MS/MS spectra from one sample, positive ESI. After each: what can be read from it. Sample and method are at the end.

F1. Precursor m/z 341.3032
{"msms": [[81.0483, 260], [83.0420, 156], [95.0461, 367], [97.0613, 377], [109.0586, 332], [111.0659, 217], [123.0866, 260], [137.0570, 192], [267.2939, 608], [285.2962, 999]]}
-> Ion formula C21H41O3+; adduct and structure open. This scan alone may not settle the call. Much of the strong signal is not assigned to this ion. RT = 63.8 min

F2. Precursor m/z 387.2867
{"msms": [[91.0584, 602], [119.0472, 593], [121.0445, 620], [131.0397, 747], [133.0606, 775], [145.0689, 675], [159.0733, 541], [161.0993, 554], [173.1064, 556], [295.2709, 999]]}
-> Best ion formula, uncertain: C25H39O3+. Much of the strong signal is not assigned to this ion. RT = 63.9 min

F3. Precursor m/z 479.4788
{"msms": [[95.0850, 119, "C7H11+"], [97.1007, 98, "C7H13+"], [109.1008, 97, "C8H13+"], [111.1164, 56, "C8H15+"], [123.1165, 62, "C9H15+"], [137.1322, 39, "C10H17+"], [139.1115, 34, "C9H15O+"], [425.4341, 510, "C28H57O2+"], [426.4381, 50], [479.4809, 999, "C32H63O2+ (precursor)"]]}
-> Best ion formula, uncertain: C32H63O2+. Confidence 0.58. RT = 63.9 min

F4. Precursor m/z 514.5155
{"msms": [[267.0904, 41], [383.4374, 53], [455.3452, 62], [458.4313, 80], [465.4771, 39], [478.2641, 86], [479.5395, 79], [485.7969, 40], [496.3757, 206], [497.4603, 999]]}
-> Best ion formula, uncertain: C32H68NO3+. This scan alone may not settle the call. Much of the strong signal is not assigned to this ion. RT = 63.9 min

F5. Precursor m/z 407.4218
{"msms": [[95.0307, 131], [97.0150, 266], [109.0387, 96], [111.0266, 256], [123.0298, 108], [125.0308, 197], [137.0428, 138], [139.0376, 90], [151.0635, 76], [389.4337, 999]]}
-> Ion formula C28H55O+; adduct and structure open. This scan alone may not settle the call. Much of the strong signal is not assigned to this ion. RT = 64.0 min

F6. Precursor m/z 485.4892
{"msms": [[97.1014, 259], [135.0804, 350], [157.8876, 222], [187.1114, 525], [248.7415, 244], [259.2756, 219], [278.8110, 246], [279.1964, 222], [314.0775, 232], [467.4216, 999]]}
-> Fragments with one fitting formula: 135.0804 C9H11O+, 97.1014 C7H13+. RT = 64.0 min

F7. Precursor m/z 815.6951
{"msms": [[184.0372, 999, "C4H11NO5P+"], [653.8220, 106], [797.8176, 207]]}
-> Likely the lipid SM 42:1;O2 (C47H96N2O6P, [M]+). Confidence 0.81. RT = 64.0 min

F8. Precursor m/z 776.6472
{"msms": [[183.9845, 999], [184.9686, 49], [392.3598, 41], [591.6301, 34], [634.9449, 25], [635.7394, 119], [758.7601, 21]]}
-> Best ion formula, uncertain: C44H91NO7P+. This scan alone may not settle the call. Much of the strong signal is not assigned to this ion. RT = 64.1 min

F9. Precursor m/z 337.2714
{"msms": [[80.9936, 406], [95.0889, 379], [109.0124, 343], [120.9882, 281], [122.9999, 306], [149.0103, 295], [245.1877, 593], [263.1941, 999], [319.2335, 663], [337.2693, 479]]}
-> Ion formula C21H37O3+; adduct and structure open. This scan alone may not settle the call. Much of the strong signal is not assigned to this ion. RT = 64.1 min

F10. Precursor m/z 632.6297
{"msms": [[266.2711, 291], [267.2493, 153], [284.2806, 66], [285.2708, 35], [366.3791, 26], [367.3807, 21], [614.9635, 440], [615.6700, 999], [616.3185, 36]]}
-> Ion formula C42H82NO2+; adduct and structure open. This scan alone may not settle the call. Much of the strong signal is not assigned to this ion. RT = 64.1 min

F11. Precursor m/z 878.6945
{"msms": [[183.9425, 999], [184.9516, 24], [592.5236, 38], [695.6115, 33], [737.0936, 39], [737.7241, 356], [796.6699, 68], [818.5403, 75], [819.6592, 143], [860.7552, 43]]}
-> Best ion formula, uncertain: C52H97NO7P+. Another ion of the same compound would help confirm this. RT = 64.2 min

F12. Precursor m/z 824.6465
{"msms": [[146.9814, 521, "C2H5NaO4P+"], [164.0079, 117, "C2H8NNaO4P+"], [184.0728, 623], [619.6003, 479], [641.5828, 266], [661.6106, 115], [683.5911, 118], [765.5739, 999, "C43H83NaO7P+"], [766.5760, 85], [824.6508, 121, "C46H92NNaO7P+ (precursor)"]]}
-> A weak lead: PC O-38:1, C46H92NO7P, [M+Na]+. Confidence 0.59. RT = 64.4 min

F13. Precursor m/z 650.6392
{"msms": [[95.0851, 26], [266.2838, 213, "C18H36N+"], [267.2872, 26], [284.2943, 422, "C18H38NO+"], [285.2975, 51], [302.3049, 96, "C18H40NO2+"], [366.3724, 38], [614.6226, 68, "C42H80NO+"], [632.6324, 999, "C42H82NO2+"], [633.6364, 340]]}
-> A weak lead: Cer 42:1;O2, C42H83NO3, [M+H]+. Confidence 0.66. RT = 64.4 min

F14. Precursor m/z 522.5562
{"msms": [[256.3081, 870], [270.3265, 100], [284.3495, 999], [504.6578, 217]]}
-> Best ion formula, uncertain: C35H72NO+. This scan alone may not settle the call. RT = 64.4 min

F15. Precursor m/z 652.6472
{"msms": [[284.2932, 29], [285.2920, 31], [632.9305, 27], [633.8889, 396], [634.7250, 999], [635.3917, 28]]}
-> Reads as inorganic or metal-containing ion. Confidence 0.65. RT = 64.5 min

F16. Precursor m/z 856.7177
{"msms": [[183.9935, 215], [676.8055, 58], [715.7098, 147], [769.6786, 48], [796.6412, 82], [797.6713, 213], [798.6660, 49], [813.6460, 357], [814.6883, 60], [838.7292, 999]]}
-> Best ion formula, uncertain: C50H98NO9+. This scan alone may not settle the call. Much of the strong signal is not assigned to this ion. RT = 64.5 min

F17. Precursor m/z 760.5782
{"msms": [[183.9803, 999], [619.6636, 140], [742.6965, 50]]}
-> Best ion formula, uncertain: C42H83NO8P+. This scan alone may not settle the call. RT = 64.6 min

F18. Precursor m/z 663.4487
{"msms": [[439.2018, 140, "C26H32O4P+"], [495.2641, 999, "C30H40O4P+"], [551.3262, 727, "C34H48O4P+"], [607.3887, 195, "C38H56O4P+"], [663.4547, 21, "C42H64O4P+ (precursor)"]]}
-> [M+H]+ of C42H63O4P; probably Tris(2,4-di-tert-butylphenyl)phosphate, CC(C)(C)c1ccc(OP(=O)(Oc2ccc(C(C)(C)C)cc2C(C)(C)C)Oc2ccc(C(C)(C)C)cc2C(C)(C)C)c(C(C)(C)C)c1 or a near isomer. Likely class: Organic phosphoric acids and derivatives. Confidence 0.75. RT = 64.6 min.
Possible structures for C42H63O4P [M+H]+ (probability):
0.40 Tris(2,4-di-tert-butylphenyl)phosphate, CC(C)(C)c1ccc(OP(=O)(Oc2ccc(C(C)(C)C)cc2C(C)(C)C)Oc2ccc(C(C)(C)C)cc2C(C)(C)C)c(C(C)(C)C)c1
0.04 tris(3,5-ditert-butylphenyl) phosphate, CC(C)(C)c1cc(OP(=O)(Oc2cc(C(C)(C)C)cc(C(C)(C)C)c2)Oc2cc(C(C)(C)C)cc(C(C)(C)C)c2)cc(C(C)(C)C)c1
0.56 other

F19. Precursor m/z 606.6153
{"msms": [[95.0851, 14, "C7H11+"], [109.1008, 11, "C8H13+"], [266.2836, 58, "C18H36N+"], [284.2941, 75, "C18H38NO+"], [340.3567, 116, "C22H46NO+"], [341.3599, 18], [495.2644, 15], [588.6061, 40, "C40H78NO+"], [589.6087, 11], [606.6164, 999, "C40H80NO2+ (precursor)"]]}
-> A weak lead: Cer 40:0;O2, C40H81NO3, [M+H-H2O]+. Confidence 0.61. RT = 64.7 min

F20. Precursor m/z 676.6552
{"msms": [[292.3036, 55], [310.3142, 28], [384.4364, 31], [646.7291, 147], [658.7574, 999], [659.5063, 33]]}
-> Best ion formula, uncertain: C44H86NO3+. Much of the strong signal is not assigned to this ion. RT = 64.7 min

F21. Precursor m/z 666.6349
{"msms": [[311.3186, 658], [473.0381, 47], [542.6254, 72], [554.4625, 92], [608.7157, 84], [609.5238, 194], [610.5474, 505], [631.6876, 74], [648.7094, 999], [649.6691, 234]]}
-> Best ion formula, uncertain: C42H84NO4+. RT = 64.7 min

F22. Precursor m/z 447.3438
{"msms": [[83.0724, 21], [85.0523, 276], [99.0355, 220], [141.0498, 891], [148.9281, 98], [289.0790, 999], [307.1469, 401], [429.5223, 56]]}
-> Best ion formula, uncertain: C28H47O4+. This scan alone may not settle the call. Much of the strong signal is not assigned to this ion. RT = 64.8 min

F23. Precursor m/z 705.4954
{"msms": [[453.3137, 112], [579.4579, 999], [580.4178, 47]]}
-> Best ion formula, uncertain: C45H70O4P+. This scan alone may not settle the call. RT = 64.9 min

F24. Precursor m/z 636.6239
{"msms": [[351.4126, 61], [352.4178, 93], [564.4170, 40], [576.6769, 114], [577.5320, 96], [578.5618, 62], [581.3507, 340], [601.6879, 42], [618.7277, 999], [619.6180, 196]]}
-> Best ion formula, uncertain: C41H82NO3+. This scan alone may not settle the call. RT = 64.9 min

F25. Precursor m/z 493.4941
{"msms": [[95.0849, 107, "C7H11+"], [97.1005, 87, "C7H13+"], [109.1007, 91, "C8H13+"], [111.1163, 57, "C8H15+"], [123.1164, 58, "C9H15+"], [135.1164, 36, "C10H15+"], [137.1320, 36, "C10H17+"], [153.1270, 33, "C10H17O+"], [439.4496, 488, "C29H59O2+"], [493.4966, 999, "C33H65O2+ (precursor)"]]}
-> Best ion formula, uncertain: C33H65O2+. This scan alone may not settle the call. Confidence 0.74. RT = 65.0 min

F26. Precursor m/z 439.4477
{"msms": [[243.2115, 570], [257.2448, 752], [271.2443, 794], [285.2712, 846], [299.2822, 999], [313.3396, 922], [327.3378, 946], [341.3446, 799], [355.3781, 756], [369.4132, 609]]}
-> Best ion formula, uncertain: C29H59O2+. This scan alone may not settle the call. Much of the strong signal is not assigned to this ion. RT = 65.0 min

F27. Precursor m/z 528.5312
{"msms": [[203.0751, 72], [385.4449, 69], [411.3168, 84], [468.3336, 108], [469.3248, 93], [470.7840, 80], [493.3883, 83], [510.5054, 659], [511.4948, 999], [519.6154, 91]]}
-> Best ion formula, uncertain: C33H70NO3+. This scan alone may not settle the call. RT = 65.0 min

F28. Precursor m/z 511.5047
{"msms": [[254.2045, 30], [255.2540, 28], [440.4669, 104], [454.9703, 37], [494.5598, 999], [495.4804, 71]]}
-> Ion formula C33H67O3+; adduct and structure open. This scan alone may not settle the call. RT = 65.0 min

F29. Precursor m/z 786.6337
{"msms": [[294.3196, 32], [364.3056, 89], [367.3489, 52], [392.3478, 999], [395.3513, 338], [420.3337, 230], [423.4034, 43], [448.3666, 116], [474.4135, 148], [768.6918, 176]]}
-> Ion formula C45H89NO7P+; adduct and structure open. This scan alone may not settle the call. RT = 65.1 min

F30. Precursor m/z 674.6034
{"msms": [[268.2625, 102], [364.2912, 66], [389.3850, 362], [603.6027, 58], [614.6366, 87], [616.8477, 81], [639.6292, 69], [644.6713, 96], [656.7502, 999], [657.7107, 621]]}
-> Best ion formula, uncertain: C43H80NO4+. This scan alone may not settle the call. RT = 65.1 min

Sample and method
Source: Homo sapiens
MS platform: LTQ Orbitrap Velos
Sample metadata: time: 24 hours; material: Calu-3 2B4 cells; treatment: MERS-CoV delta16 mutant infection; method: lipidomics, positive mode
Data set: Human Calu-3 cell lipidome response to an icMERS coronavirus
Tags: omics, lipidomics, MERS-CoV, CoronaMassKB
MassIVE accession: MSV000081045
